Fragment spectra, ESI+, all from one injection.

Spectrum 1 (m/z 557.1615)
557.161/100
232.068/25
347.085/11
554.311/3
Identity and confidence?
Tentative composition C23H20F3N10O4+. A better scan would help confirm this. Confidence 0.70. Eluted at 2.9 min.
Ranked candidates for C23H19F3N10O4 [M+H]+: Cc1noc(Cn2c(=O)c3c(ncn3C(C)C(=O)Nc3cccc(-c4cnc(C(F)(F)F)nc4)n3)n(C)c2=O)n1 (27%); other (73%)

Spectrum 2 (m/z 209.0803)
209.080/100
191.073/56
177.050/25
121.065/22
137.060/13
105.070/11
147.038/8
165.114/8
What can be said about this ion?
Ion C11H13O4+, likely [M+H]+ of C11H12O4; structure open. Eluted at 2.9 min.

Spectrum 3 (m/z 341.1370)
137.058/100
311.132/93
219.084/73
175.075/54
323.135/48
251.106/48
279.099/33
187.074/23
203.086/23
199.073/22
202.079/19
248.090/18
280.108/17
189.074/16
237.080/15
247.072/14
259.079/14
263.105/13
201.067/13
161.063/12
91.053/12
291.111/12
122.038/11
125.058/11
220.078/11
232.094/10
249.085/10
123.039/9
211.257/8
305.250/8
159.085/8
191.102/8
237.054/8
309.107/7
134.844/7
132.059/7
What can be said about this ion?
Composition C20H21O5+; not identified further. Eluted at 3.3 min.

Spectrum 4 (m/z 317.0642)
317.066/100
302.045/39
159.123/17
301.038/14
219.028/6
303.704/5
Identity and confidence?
Tentative composition C16H13O7+. Eluted at 3.6 min.

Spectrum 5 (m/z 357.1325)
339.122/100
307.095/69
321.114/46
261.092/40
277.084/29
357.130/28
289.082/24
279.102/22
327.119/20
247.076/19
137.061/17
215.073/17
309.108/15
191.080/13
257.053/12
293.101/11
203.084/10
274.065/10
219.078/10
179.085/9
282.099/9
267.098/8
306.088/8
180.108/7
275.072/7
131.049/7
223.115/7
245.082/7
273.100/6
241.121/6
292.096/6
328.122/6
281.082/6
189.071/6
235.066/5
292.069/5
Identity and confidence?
Ion C20H21O6+, likely [M+H]+ of C20H20O6; structure open. Confidence 0.88. Eluted at 3.6 min.
Ranked candidates: Balanophonin, COc1cc(C2Oc3c(OC)cc(C=CC=O)cc3C2CO)ccc1O as [M+H]+ (45%); COc1cc2c(cc1O)-c1c(OC)cc(C=CC=O)cc1C(CO)C2O as [M+H]+ (17%); COc1cc(C2Oc3c(OC)cc(C(=O)CCO)cc3C2CO)ccc1O as [M+H-H2O]+ (5%); COc1ccc(C2Oc3c(OC)cc(C=CC=O)cc3C2CO)cc1O as [M+H]+ (4%); other (29%)
Fragment ions: m/z 357.130 C20H21O6+ precursor; m/z 339.122 C20H19O5+ (loss of H2O); m/z 321.114 C20H17O4+ (loss of 2 H2O); m/z 307.095 C19H15O4+ (loss of CH6O2); m/z 293.101 C15H17O6+ (loss of C5H4); m/z 281.082 C17H13O4+ (loss of C3H8O2); m/z 279.102 C18H15O3+ (loss of C2H6O3); m/z 277.084 C18H13O3+ (loss of C2H8O3); m/z 275.072 C18H11O3+ (loss of C2H10O3); m/z 261.092 C18H13O2+ (loss of C2H8O4); m/z 247.076 C17H11O2+; m/z 241.121 C16H17O2+; m/z 203.084 C16H11+; m/z 179.085 C14H11+; m/z 131.049 C9H7O+

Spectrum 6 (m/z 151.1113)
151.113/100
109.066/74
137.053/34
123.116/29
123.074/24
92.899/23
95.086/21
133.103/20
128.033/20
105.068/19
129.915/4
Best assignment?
Ion C10H15O+, likely [M+H]+ of C10H14O; structure open. Confidence 0.70. Eluted at 3.7 min.
Ranked candidates for C10H14O [M+H]+: 2-Methyl-5-(prop-1-en-2-yl)cyclohex-3-enone, C=C(C)C1C=CC(C)C(=O)C1 (44%); 1s-(-)-Verbenone, CC1=CC(=O)C2CC1C2(C)C (8%); 6-methyl-2-propan-2-ylcyclohexa-2,4-dien-1-one, CC(C)C1=CC=CC(C)C1=O (6%); other (42%)
Fragment ions: m/z 151.113 C10H15O+ precursor; m/z 123.116 C9H15+ (loss of CO); m/z 109.066 C7H9O+ (loss of C3H6); m/z 105.068 C8H9+ (loss of C2H6O); m/z 95.086 C7H11+ (loss of C3H4O)

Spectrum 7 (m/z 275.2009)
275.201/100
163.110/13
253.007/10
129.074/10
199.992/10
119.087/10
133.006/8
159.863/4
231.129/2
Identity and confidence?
Tentative composition C18H27O2+. This ion alone may not settle the call. Eluted at 3.9 min.

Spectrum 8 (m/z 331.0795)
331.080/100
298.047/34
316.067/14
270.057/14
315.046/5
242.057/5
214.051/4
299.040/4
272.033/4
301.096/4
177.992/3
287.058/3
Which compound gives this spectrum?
Tentative composition C17H15O7+. Eluted at 3.9 min.

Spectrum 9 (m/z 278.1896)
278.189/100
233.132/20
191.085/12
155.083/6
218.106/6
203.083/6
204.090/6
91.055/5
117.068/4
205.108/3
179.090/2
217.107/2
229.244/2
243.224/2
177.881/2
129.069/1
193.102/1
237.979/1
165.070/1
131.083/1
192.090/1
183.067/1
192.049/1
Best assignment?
Composition C20H24N+; not identified further. A better scan would help confirm this. Eluted at 4.0 min.

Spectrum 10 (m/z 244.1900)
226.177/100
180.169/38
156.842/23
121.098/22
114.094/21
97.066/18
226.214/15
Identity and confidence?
Composition C13H26NO3+; not identified further. Much of the strong signal is not assigned to this ion. Eluted at 4.0 min.

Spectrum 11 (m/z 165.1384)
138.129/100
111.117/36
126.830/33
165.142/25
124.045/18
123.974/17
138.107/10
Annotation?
Tentative composition C10H17N2+. A better scan would help confirm this. Much of the strong signal is not assigned to this ion. Eluted at 4.2 min.

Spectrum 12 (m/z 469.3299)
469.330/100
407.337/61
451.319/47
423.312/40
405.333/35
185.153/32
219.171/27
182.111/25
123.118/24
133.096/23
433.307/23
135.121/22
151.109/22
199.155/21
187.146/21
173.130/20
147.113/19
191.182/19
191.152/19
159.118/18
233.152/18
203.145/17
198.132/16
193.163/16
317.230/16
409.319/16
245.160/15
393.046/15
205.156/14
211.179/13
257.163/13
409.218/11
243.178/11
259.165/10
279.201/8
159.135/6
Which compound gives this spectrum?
Tentative composition C30H45O4+. A better scan would help confirm this. Much of the strong signal is not assigned to this ion. Eluted at 4.3 min.

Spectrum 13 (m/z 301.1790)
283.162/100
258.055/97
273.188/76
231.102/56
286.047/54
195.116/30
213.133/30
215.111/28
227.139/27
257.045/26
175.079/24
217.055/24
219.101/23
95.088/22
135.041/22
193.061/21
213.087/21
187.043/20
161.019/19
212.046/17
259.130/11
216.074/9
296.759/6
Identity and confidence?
Composition C19H25O3+; not identified further. A better scan would help confirm this. Eluted at 4.3 min.

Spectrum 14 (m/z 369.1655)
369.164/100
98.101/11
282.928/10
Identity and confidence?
Composition C20H26NaO5+; not identified further. This ion alone may not settle the call. Eluted at 4.4 min.

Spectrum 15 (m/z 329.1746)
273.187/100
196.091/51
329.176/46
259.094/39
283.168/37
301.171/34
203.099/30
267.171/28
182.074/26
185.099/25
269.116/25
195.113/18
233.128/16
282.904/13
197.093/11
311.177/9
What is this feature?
Composition C20H25O4+; not identified further. A better scan would help confirm this. Much of the strong signal is not assigned to this ion. Eluted at 4.6 min.

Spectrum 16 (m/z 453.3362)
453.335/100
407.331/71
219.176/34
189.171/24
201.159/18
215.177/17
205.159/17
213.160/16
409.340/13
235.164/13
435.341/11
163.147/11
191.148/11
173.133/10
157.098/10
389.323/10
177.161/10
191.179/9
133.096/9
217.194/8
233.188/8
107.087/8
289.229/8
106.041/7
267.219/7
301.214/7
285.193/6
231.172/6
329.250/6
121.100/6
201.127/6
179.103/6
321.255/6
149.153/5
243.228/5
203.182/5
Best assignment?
Composition C30H45O3+; not identified further. Eluted at 4.9 min.

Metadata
Organism: Rosmarinus officinalis
Acquired on: Maxis II qTOF
Material: stem
Setting: plant zone 2
Method: Maxis II qTOF
Study: Rosmarinus officinalis - Rosemary plant - 3D molecular cartography
Keywords: Rosmary, 3d molecular cartography
Repository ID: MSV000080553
